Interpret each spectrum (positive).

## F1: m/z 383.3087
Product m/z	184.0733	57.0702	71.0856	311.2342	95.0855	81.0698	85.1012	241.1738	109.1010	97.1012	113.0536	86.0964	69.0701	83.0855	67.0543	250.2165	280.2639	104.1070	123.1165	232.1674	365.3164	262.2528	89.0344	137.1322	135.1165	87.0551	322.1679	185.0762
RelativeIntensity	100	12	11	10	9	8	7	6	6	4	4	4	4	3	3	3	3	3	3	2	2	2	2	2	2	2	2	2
Small ions: 109.1010 C8H13+, 95.0855 C7H11+, 85.1012 C6H13+, 81.0698 C6H9+, 71.0856 C5H11+, 57.0702 C4H9+. Elutes at 13.5 min.

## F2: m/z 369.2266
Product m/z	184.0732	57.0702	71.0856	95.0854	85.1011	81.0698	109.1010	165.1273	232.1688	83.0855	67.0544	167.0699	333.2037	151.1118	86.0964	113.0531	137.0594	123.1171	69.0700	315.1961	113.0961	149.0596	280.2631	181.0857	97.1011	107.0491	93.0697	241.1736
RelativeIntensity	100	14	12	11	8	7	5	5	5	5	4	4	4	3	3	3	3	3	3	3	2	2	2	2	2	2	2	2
Candidate ion formulas, none certain: C20H33O6+ 0.79. Assuming C20H33O6+: peaks explained: 165.1273 C11H17O+, 109.1010 C8H13+, 95.0854 C7H11+, 85.1011 C6H13+, 83.0855 C6H11+, 81.0698 C6H9+, 71.0856 C5H11+, 67.0544 C5H7+, 57.0702 C4H9+. Elutes at 13.5 min.

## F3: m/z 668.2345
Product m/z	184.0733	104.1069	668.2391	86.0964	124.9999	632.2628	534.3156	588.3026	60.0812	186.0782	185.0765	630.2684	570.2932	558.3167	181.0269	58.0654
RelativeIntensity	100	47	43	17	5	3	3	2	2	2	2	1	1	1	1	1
Small ions: 104.1069 C5H14NO+, 86.0964 C5H12N+. Possible markers: 104.1069 (choline). Elutes at 13.5 min.

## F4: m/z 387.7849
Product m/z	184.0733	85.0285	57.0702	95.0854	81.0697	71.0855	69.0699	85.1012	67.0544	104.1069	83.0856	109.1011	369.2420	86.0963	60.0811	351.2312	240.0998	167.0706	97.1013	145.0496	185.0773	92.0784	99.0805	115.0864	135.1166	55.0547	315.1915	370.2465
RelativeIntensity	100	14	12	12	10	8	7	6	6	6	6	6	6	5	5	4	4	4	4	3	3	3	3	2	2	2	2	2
Small ions: 109.1011 C8H13+, 104.1069 C5H14NO+, 95.0854 C7H11+, 86.0963 C5H12N+, 85.1012 C6H13+, 85.0285 C4H5O2+, 83.0856 C6H11+, 81.0697 C6H9+, 71.0855 C5H11+, 69.0699 C5H9+, 67.0544 C5H7+, 57.0702 C4H9+. Elutes at 13.5 min.

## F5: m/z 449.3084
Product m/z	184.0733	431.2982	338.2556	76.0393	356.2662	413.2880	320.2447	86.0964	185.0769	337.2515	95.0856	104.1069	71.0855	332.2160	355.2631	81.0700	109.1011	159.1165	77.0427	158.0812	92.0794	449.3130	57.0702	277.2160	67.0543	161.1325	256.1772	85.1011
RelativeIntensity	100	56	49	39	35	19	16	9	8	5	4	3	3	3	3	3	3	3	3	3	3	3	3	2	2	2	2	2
Neutral losses: H2O to 431.2982, 2 H2O to 413.2880. Small ions: 86.0964 C5H12N+, 76.0393 C2H6NO2+. Elutes at 13.5 min.

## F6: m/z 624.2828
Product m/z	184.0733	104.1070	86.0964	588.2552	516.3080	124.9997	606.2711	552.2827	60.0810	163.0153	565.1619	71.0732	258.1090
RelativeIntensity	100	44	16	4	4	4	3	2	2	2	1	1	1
Small ions: 104.1070 C5H14NO+, 86.0964 C5H12N+. Possible markers: 104.1070 (choline). Candidate ion formulas, none certain: C34H43ClN3O6+ 0.08. Elutes at 13.5 min.

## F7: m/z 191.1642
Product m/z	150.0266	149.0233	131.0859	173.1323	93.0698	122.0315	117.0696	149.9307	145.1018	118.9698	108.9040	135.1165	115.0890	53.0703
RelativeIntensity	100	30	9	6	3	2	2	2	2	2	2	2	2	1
Unassigned. Elutes at 13.6 min.

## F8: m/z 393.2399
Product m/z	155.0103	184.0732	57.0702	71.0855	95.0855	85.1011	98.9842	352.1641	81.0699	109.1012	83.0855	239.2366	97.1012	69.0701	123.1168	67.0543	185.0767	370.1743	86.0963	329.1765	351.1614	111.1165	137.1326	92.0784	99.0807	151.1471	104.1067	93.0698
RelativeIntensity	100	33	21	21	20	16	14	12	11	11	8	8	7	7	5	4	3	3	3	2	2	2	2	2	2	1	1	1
Small ions: 109.1012 C8H13+, 97.1012 C7H13+, 95.0855 C7H11+, 85.1011 C6H13+, 83.0855 C6H11+, 81.0699 C6H9+, 71.0855 C5H11+, 69.0701 C5H9+, 57.0702 C4H9+. Candidate ion formulas, none certain: C19H38O6P+ 0.49. Elutes at 13.6 min.

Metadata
Organism or sample type: Homo sapiens
Preparation in this study: UHPLC-MS/MS on Vanquish with Q-Exactive Orbitrap, positive polarity, data-dependent MS2 with different intensity/exclusion settings (IE0, IE1, IE2); pooled reference materials.
Method: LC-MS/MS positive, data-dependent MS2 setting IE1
Material: plasma
Project: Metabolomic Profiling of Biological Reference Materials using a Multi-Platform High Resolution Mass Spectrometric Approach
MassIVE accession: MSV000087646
